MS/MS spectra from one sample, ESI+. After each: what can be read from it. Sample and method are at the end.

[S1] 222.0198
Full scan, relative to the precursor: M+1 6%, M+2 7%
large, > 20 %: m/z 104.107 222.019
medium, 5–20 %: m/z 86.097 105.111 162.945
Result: Composition C5H13KNO4S+; not identified further. This ion alone may not settle the call. Retention 1.3 min. Energy setting: 40.

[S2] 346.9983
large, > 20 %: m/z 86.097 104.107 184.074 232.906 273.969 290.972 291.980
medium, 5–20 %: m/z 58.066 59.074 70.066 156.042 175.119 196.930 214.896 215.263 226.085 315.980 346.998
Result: Low-mass fragments fit 104.107 C5H14NO+, 86.097 C5H12N+, 70.066 C4H8N+, 58.066 C3H8N+. Possible markers: 104.107 (choline). Formula: undetermined. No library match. Retention 1.3 min. Energy setting: 40.

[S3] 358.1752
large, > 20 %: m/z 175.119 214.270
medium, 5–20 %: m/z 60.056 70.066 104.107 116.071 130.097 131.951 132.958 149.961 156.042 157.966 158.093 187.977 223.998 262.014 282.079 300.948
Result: Low-mass fragments fit 130.097 C5H12N3O+, 116.071 C5H10NO2+, 104.107 C5H14NO+, 70.066 C4H8N+. Possible markers: 70.066 (proline immonium). Formula: undetermined. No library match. Retention 1.3 min. Energy setting: 40.

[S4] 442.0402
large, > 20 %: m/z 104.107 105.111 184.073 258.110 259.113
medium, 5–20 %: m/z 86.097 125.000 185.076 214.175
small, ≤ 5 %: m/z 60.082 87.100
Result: Low-mass fragments fit 104.107 C5H14NO+, 86.097 C5H12N+. Possible markers: 104.107 (choline). Formula: undetermined. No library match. Retention 1.3 min. Energy setting: 40.

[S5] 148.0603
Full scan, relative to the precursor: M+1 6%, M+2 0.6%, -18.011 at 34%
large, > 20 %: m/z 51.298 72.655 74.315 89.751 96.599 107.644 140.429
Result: Ion formula probably C5H10NO4+. This scan alone may not settle the call. Some main peaks are unassigned, so the spectrum may be mixed. Retention 1.3 min. Energy setting: 40.

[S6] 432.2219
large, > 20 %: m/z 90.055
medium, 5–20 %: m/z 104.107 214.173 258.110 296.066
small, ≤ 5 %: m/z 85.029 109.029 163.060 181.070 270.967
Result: Low-mass fragments fit 104.107 C5H14NO+, 90.055 C3H8NO2+. Possible markers: 104.107 (choline). Formula candidates: C20H34NO9+, score 0.67. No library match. The spectrum may be mixed. Retention 1.3 min. Energy setting: 40.

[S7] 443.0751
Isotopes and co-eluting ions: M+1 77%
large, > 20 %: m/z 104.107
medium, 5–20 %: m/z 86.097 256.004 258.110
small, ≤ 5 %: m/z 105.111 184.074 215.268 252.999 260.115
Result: Low-mass fragments fit 104.107 C5H14NO+, 86.097 C5H12N+. Possible markers: 104.107 (choline). Formula: undetermined. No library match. Retention 1.3 min. Energy setting: 40.

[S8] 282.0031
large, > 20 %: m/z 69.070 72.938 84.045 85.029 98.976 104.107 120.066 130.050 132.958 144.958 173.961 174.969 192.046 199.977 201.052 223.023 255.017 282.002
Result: Low-mass fragments fit 130.050 C5H8NO3+, 85.029 C4H5O2+, 84.045 C4H6NO+, 69.070 C5H9+. Possible markers: 84.045 (glutamate or glutamine fragment). Formula: undetermined. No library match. Retention 1.3 min. Energy setting: 40.

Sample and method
Organism: Triticum aestivum
MS platform: Thermo Q Exactive HF-X Orbitrap
Sample: strain: Zhengmai 7698; extract: 80% methanol; method: positive polarity, C18; material: grain; chromatography: Reversed phase; Thermo Hypersil GOLD C18 (100 x 2.1mm, 1.9um); sample source: wheat grains
Data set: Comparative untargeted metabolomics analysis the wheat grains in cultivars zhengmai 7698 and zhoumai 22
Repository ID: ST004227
